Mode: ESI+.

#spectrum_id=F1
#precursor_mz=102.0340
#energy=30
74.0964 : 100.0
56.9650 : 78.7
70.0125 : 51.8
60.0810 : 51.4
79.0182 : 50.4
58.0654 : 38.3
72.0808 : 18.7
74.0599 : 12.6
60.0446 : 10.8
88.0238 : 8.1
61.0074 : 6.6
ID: Unassigned. The spectrum may be mixed. Elutes at 17.2 min.

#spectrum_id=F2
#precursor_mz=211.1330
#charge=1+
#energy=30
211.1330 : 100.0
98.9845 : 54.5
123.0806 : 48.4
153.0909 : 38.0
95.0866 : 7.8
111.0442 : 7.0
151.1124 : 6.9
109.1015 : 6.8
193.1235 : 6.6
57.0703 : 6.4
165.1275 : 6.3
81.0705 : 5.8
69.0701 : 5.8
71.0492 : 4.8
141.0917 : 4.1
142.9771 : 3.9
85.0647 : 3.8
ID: Composition C12H19O3+; not identified further. Elutes at 17.3 min.
Peak assignments: 211.1330 C12H19O3+ (precursor); 193.1235 C12H17O2+; 165.1275 C11H17O+; 153.0909 C9H13O2+; 151.1124 C10H15O+; 141.0917 C8H13O2+; 123.0806 C8H11O+; 111.0442 C6H7O2+; 109.1015 C8H13+; 95.0866 C7H11+; 85.0647 C5H9O+; 81.0705 C6H9+; 71.0492 C4H7O+; 69.0701 C5H9+; 57.0703 C4H9+

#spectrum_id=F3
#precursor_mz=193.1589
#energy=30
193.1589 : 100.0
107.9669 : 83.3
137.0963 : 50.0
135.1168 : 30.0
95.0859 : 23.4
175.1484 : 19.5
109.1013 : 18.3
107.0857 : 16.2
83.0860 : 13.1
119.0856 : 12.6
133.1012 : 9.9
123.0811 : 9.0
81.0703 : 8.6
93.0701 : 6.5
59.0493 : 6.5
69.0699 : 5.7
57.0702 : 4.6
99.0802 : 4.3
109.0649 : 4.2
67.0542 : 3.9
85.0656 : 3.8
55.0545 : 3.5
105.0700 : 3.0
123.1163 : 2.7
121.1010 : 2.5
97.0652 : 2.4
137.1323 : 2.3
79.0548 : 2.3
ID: Composition C13H21O+; not identified further. Possibly formed in the source. Elutes at 17.3 min.
Peak assignments: 193.1589 C13H21O+ (precursor); 175.1484 C13H19+; 137.0963 C9H13O+; 135.1168 C10H15+; 133.1012 C10H13+; 123.0811 C8H11O+; 119.0856 C9H11+; 109.1013 C8H13+; 109.0649 C7H9O+; 107.0857 C8H11+; 99.0802 C6H11O+; 95.0859 C7H11+; 93.0701 C7H9+; 85.0656 C5H9O+; 83.0860 C6H11+; 81.0703 C6H9+; 69.0699 C5H9+; 67.0542 C5H7+; 59.0493 C3H7O+; 57.0702 C4H9+; 55.0545 C4H7+

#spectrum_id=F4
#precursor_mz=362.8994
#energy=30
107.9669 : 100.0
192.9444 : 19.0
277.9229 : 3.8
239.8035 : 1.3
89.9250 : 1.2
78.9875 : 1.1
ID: Probably not a sample metabolite as such: salt cluster ion, N4O12Na5+. Elutes at 17.2 min.

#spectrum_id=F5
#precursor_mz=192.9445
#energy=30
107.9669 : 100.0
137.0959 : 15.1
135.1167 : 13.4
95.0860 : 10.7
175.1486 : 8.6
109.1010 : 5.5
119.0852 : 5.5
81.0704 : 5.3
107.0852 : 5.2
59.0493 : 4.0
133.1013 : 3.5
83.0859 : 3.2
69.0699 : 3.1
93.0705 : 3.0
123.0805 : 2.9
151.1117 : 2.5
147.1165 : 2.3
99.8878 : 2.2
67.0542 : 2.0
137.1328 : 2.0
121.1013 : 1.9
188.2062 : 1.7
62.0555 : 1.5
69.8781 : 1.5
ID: Not annotated. Elutes at 17.2 min.

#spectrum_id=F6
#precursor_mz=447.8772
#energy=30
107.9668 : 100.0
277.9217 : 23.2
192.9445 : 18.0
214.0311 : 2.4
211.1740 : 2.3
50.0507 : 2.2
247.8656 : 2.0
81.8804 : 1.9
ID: Probably not a sample metabolite as such: salt cluster ion, N5O15Na6+. Elutes at 17.3 min.

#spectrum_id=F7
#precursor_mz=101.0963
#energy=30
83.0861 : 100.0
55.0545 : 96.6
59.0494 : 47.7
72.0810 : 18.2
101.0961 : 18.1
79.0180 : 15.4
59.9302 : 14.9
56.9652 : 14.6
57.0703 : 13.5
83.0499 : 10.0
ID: Ion C6H13O+, likely [M+H]+ of C6H12O; structure open. The spectrum may be mixed. Elutes at 17.2 min.
Peak assignments: 101.0961 C6H13O+ (precursor); 83.0861 C6H11+; 59.0494 C3H7O+; 57.0703 C4H9+; 55.0545 C4H7+
Ranked candidates for C6H12O [M+H]+: Methyl isobutyl ketone, CC(=O)CC(C)C, p=0.34; 3-Hexen-1-ol, CCC=CCCO, p=0.03; Ethyl isopropyl ketone, CCC(=O)C(C)C, p=0.03; other, p=0.60

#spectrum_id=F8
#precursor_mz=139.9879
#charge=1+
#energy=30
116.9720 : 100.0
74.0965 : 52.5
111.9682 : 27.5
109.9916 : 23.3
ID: Reads as inorganic or metal-containing ion. A better scan would help confirm this. Elutes at 17.3 min.

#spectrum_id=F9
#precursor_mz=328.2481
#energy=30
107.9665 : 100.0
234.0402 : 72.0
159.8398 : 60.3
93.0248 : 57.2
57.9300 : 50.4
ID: Best ion formula, uncertain: C18H34NO4+. The spectrum may be mixed. Elutes at 17.3 min.

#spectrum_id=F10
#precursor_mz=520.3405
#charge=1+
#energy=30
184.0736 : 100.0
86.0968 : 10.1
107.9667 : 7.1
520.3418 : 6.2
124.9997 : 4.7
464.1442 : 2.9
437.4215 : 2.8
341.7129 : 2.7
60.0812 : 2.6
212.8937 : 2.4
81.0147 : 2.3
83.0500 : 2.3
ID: Probably LPC 18:2, C26H50NO7P, as [M+H]+. Elutes at 17.3 min.
Peak assignments: 520.3418 C26H51NO7P+ (precursor); 184.0736 C5H15NO4P+; 124.9997 C2H6O4P+; 86.0968 C5H12N+

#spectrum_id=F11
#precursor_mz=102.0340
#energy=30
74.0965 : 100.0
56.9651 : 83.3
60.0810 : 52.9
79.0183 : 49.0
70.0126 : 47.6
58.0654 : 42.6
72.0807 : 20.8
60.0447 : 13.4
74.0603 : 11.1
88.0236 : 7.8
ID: No confident match or formula. The spectrum may be mixed. Elutes at 17.3 min.

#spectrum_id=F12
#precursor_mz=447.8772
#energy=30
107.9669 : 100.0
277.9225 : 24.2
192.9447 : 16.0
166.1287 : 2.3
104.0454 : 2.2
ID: Probably not a sample metabolite as such: salt cluster ion, N5O15Na6+. Elutes at 17.2 min.

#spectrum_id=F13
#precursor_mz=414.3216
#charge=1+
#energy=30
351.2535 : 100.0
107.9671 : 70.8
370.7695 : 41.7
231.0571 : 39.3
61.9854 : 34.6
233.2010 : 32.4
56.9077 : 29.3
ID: Best ion formula, uncertain: C23H44NO5+. Much of the strong signal is not assigned to this ion. Elutes at 17.4 min.

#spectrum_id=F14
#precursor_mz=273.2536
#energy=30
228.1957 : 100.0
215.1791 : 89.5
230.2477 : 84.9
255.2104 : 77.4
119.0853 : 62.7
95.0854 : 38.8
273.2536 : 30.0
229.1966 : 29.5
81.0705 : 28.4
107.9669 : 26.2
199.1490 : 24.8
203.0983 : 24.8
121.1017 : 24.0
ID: Losses from the precursor: HNCO to 230.2477, C2H7N to 228.1957. Fragments with one fitting formula: 95.0854 C7H11+. Elutes at 17.3 min.

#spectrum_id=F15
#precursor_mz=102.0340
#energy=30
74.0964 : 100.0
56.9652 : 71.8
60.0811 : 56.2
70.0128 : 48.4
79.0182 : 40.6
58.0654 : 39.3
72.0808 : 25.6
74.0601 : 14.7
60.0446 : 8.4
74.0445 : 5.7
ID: Unassigned. The spectrum may be mixed. Elutes at 17.4 min.

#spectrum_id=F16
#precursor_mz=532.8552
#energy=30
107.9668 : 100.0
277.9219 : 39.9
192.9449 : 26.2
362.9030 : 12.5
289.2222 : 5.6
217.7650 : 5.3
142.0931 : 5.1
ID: Reads as inorganic or metal-containing ion. Elutes at 17.3 min.

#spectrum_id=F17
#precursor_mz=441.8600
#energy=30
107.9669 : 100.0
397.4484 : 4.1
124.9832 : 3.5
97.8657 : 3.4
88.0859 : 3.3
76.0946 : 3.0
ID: Reads as inorganic or metal-containing ion. Elutes at 17.2 min.

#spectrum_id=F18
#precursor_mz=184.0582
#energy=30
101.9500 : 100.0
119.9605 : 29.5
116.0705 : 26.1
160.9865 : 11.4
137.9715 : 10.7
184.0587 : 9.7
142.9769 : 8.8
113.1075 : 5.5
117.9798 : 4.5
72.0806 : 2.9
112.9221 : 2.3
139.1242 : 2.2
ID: Reads as inorganic or metal-containing ion. The spectrum may be mixed. Elutes at 17.3 min.

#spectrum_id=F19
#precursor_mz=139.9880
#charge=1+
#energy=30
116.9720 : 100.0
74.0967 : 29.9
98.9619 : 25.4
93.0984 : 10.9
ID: Reads as inorganic or metal-containing ion. Elutes at 17.4 min.

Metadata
MS platform: Thermo Q Exactive Orbitrap
Preparation in this study: Intestinal contents lysed in acetonitrile/methanol/ammonium bicarbonate, proteins precipitated with methanol, dried and reconstituted; RPLC positive mode on Hypersil Gold C18, Q Exactive HF Orbitrap, 30 min gradient.
Run type: pooled QC
Sample: material: Feces; chromatography: Reversed phase; Thermo Hypersil GOLD aQ (100 x 2.1mm,1.9um)
Dataset: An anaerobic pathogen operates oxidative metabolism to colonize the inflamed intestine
